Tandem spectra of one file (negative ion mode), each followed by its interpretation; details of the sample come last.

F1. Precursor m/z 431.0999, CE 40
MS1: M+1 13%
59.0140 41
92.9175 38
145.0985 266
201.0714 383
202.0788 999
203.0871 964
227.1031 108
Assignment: By mass alone: 145.0985 C6H13N2O2-. Tentative formulas, best first: C22H15N4O6- (83% of fragment height). Top candidate: [M-H]- of C22H16N4O6. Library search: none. Retention 7.5 min.

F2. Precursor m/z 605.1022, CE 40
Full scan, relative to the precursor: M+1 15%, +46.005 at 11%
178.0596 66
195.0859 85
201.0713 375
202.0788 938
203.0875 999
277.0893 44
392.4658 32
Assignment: No formula scored well. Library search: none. Retention 7.1 min.

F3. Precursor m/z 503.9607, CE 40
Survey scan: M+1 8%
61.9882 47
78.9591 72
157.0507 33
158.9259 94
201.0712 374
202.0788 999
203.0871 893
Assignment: Best ion formula, uncertain: C9H14N3NaO14P3-. Another ion of the same compound would help confirm this. Retention 7.3 min.

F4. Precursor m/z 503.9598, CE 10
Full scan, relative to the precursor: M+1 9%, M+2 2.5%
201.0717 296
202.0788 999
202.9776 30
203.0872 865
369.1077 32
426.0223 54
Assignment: Best ion formula, uncertain: C9H14N3NaO14P3-. Another ion of the same compound would help confirm this. Retention 7.6 min.

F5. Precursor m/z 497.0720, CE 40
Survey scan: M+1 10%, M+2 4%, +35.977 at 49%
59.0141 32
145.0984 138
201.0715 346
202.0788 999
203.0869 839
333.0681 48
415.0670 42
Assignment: Likely copper adduct ion: CuC18H26O12-. (p = 0.57). Retention 7.5 min.

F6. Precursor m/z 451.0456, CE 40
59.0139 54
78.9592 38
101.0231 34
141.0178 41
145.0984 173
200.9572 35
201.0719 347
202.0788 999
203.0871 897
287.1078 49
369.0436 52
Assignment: By mass alone: 145.0984 C6H13N2O2-, 59.0139 C2H3O2-. No formula scored well. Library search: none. Retention 7.5 min.

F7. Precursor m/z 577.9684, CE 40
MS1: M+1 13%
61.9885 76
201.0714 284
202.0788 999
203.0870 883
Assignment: Tentative formulas, best first: C13H14N3O19P2- (87% of fragment height). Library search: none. Retention 7.9 min.

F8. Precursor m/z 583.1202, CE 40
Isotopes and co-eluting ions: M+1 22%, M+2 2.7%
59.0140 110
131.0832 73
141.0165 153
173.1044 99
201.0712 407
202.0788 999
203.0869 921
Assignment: By mass alone: 173.1044 C6H13N4O2-, 59.0140 C2H3O2-. No formula scored well. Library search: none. Retention 7.1 min.

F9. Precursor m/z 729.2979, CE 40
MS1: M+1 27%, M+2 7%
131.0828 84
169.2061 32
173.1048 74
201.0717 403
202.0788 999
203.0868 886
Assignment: By mass alone: 173.1048 C6H13N4O2-, 131.0828 C5H11N2O2-. No formula scored well. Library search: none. Retention 7.1 min.

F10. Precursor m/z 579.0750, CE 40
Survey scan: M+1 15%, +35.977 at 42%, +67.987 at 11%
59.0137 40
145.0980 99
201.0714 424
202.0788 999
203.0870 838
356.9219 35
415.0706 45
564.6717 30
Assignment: By mass alone: 145.0980 C6H13N2O2-. Tentative formulas, best first: C15H25N4O16P2- (95% of fragment height). Top candidate: [M-H]- of C15H26N4O16P2. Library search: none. Retention 7.5 min.

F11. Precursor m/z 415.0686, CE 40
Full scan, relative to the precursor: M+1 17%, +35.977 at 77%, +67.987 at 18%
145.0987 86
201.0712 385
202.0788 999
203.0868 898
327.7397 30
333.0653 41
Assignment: Likely copper adduct ion: CuC17H22NO7-. (p = 0.67). Retention 7.6 min.

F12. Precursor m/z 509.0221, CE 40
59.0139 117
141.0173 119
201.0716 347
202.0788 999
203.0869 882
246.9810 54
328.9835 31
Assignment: Likely copper adduct ion: CuC15H18N4O12-. (p = 0.65) The spectrum may be mixed. Retention 7.9 min.

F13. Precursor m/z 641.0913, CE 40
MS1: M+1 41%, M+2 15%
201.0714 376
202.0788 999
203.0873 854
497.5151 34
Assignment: Tentative formulas, best first: C26H26O17P- (79% of fragment height). Top candidate: [M-H]- of C26H27O17P. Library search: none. Retention 7.4 min.

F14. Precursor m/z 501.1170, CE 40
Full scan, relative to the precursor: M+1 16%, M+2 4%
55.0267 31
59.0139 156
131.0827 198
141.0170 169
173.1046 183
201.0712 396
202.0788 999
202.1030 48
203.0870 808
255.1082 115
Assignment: By mass alone: 173.1046 C6H13N4O2-, 131.0827 C5H11N2O2-, 59.0139 C2H3O2-. No formula scored well. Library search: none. Retention 7.1 min.

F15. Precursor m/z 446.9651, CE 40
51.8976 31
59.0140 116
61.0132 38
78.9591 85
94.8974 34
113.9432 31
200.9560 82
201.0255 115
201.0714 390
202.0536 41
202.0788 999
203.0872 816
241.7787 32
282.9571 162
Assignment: By mass alone: 59.0140 C2H3O2-. Tentative formulas, best first: C18H12BrN2O5S- (64% of fragment height). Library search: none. The spectrum may be mixed. Retention 7.2 min.

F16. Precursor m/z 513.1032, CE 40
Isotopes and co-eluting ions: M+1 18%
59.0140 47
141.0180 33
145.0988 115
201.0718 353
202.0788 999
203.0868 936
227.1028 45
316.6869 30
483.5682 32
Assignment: Likely copper adduct ion: CuC17H28N3O11-. (p = 0.59). Retention 7.7 min.

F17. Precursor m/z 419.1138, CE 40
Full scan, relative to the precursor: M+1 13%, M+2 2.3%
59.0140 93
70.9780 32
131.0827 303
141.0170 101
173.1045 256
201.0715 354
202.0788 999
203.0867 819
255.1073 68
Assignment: By mass alone: 173.1045 C6H13N4O2-, 131.0827 C5H11N2O2-, 59.0140 C2H3O2-. Tentative formulas, best first: C17H19N6O5S- (88% of fragment height). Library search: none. Retention 7.1 min.

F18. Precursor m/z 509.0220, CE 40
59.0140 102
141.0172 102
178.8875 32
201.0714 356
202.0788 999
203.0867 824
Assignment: Likely copper adduct ion: CuC15H18N4O12-. (p = 0.65) The spectrum may be mixed. Retention 7.4 min.

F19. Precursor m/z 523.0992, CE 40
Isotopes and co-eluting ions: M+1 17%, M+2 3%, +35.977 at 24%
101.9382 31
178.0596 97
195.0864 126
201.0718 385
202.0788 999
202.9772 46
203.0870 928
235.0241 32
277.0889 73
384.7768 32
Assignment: Tentative formulas, best first: C32H18F3O2S- (92% of fragment height). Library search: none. Retention 7.1 min.

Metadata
Acquired on: Thermo Orbitrap Exploris 120
Sample metadata: run type: pooled QC; material: Tumor cells; chromatography: HILIC; Atlantis Premier BEH Z-HILIC Column (2.1 × 100 mm, 1.7 μm)
Data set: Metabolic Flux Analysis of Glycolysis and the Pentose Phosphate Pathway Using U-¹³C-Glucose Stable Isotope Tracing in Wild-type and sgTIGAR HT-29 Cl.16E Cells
